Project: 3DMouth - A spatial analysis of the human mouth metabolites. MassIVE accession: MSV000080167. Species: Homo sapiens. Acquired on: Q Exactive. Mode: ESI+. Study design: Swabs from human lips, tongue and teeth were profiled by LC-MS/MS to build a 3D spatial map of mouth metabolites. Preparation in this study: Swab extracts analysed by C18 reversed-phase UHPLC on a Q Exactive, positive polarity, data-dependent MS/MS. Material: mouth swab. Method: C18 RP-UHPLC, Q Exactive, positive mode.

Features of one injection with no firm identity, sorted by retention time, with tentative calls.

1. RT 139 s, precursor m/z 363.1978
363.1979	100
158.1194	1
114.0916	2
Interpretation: The ion is C15H32NaO8+. This ion alone may not settle the call.

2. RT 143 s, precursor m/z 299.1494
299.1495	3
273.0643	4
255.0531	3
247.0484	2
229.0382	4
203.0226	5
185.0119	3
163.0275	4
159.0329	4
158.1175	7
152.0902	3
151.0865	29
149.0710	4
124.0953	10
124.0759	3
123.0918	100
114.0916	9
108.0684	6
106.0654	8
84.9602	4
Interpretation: By mass alone: 123.0918 C7H11N2+, 106.0654 C7H8N+. Formula: undetermined. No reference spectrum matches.

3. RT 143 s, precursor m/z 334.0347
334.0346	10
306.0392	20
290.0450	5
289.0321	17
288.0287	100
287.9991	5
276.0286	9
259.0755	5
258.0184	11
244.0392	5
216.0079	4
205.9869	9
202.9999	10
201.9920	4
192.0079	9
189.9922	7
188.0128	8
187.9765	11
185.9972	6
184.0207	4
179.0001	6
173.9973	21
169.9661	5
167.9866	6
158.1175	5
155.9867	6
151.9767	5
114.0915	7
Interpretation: Reads as iron adduct ion (FeC11H18O8+).
